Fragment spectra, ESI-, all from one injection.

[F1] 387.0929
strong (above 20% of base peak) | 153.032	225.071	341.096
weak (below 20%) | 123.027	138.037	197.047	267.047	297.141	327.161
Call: Tentative composition C16H19O11-. A better scan would help confirm this. Some main peaks are unassigned, so the spectrum may be mixed. The spectrum may be mixed. Retention 23.0 min. Energy setting: 35.

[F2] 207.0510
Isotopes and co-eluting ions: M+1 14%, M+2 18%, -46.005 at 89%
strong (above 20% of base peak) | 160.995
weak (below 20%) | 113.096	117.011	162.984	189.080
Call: Tentative composition C7H11O7-. This ion alone may not settle the call. Some main peaks are unassigned, so the spectrum may be mixed. Retention 23.0 min. Energy setting: 35.

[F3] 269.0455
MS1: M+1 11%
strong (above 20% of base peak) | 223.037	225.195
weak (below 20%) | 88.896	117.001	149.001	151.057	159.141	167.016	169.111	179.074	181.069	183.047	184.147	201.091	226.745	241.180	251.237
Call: Ion formula C15H9O5-; adduct and structure open. A better scan would help confirm this. Retention 23.1 min. Energy setting: 35.

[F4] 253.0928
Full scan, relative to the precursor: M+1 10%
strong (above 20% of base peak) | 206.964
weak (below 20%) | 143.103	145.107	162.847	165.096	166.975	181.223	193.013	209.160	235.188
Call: Tentative composition C9H17O8-. A better scan would help confirm this. Some main peaks are unassigned, so the spectrum may be mixed. Retention 23.2 min. Energy setting: 35.

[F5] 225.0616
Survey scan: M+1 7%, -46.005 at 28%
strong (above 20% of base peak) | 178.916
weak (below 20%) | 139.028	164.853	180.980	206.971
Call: Tentative composition C7H13O8-. Some main peaks are unassigned, so the spectrum may be mixed. Retention 23.3 min. Energy setting: 35.

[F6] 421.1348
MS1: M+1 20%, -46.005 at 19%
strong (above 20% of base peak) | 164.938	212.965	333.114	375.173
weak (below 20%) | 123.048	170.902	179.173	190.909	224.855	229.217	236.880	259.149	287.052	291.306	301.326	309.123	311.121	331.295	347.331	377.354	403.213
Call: Tentative composition C17H25O12-. A better scan would help confirm this. Some main peaks are unassigned, so the spectrum may be mixed. Retention 23.3 min. Energy setting: 35.

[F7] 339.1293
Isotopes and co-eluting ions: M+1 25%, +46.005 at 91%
strong (above 20% of base peak) | 207.066 [C11H11O4-]
weak (below 20%) | 100.897	160.968	203.077	279.127	293.175	295.242	297.242
Call: Tentative composition C13H23O10-. A better scan would help confirm this. Confidence 0.71. Retention 23.4 min. Energy setting: 35.

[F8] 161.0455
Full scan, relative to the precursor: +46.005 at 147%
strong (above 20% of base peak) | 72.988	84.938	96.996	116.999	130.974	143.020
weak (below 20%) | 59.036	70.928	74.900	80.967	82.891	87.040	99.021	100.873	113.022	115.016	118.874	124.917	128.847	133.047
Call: Tentative composition C6H9O5-. Some main peaks are unassigned, so the spectrum may be mixed. Retention 23.4 min. Energy setting: 35.

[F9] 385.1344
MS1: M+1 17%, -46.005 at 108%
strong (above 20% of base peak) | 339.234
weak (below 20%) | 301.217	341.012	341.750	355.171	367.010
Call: Tentative composition C14H25O12-. This ion alone may not settle the call. Some main peaks are unassigned, so the spectrum may be mixed. Retention 23.5 min. Energy setting: 35.

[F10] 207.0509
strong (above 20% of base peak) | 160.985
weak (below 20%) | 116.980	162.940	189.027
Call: Tentative composition C7H11O7-. A better scan would help confirm this. Some main peaks are unassigned, so the spectrum may be mixed. The spectrum may be mixed. Retention 23.7 min. Energy setting: 35.

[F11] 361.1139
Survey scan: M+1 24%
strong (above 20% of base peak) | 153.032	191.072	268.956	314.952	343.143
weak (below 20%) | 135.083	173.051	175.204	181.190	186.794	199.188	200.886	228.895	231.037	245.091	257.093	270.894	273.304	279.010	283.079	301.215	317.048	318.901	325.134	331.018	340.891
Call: Tentative composition C15H21O10-. This ion alone may not settle the call. Some main peaks are unassigned, so the spectrum may be mixed. Retention 23.8 min. Energy setting: 35.

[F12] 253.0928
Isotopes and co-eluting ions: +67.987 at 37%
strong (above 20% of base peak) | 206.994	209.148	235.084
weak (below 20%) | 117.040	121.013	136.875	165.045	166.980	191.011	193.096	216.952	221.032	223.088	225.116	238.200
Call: Tentative composition C9H17O8-. Some main peaks are unassigned, so the spectrum may be mixed. Retention 23.8 min. Energy setting: 35.

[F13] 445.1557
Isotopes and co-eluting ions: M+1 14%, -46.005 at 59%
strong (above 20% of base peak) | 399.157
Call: Tentative composition C16H29O14-. Retention 23.8 min. Energy setting: 35.

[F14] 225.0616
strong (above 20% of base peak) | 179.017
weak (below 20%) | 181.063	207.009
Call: Tentative composition C7H13O8-. Some main peaks are unassigned, so the spectrum may be mixed. The spectrum may be mixed. Retention 23.9 min. Energy setting: 35.

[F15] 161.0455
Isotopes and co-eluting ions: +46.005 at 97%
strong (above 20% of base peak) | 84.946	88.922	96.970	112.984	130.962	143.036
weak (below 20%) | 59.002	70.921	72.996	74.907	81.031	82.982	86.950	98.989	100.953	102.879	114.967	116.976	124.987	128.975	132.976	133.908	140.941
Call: Tentative composition C6H9O5-. Some main peaks are unassigned, so the spectrum may be mixed. Retention 24.1 min. Energy setting: 35.

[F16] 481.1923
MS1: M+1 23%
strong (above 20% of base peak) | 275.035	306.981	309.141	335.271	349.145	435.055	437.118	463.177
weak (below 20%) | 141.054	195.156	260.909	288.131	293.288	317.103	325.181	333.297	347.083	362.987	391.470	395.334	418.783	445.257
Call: Tentative composition C20H33O13-. A better scan would help confirm this. Some main peaks are unassigned, so the spectrum may be mixed. Retention 24.2 min. Energy setting: 35.

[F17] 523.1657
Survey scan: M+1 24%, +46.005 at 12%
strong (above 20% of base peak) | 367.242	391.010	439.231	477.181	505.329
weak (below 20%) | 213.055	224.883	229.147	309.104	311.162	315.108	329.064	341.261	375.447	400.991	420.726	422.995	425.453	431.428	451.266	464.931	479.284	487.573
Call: Tentative composition C19H30F3O13-. This ion alone may not settle the call. Some main peaks are unassigned, so the spectrum may be mixed. Retention 24.4 min. Energy setting: 35.

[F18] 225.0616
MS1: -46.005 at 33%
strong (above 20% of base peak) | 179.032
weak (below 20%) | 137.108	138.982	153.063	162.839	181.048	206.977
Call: Tentative composition C7H13O8-. A better scan would help confirm this. Some main peaks are unassigned, so the spectrum may be mixed. Retention 24.5 min. Energy setting: 35.

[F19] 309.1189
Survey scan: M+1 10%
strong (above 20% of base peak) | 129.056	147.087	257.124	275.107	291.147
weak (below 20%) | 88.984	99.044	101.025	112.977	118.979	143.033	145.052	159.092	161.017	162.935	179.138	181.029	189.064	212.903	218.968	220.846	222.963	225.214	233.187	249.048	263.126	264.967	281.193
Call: Tentative composition C12H21O9-. Retention 24.6 min. Energy setting: 35.

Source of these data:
Listed for the study as a whole: Petroselinum crispum, blank sample
MS platform: LTQ-FT (Thermo Fisher Scientific)
Sample metadata: organism: Petroselinum crispum; tissue: shoot; treatment: greenhouse grown, 15N labeled; cultivar: Paramount
Data set: LC-MS analysis of parsley
Accession: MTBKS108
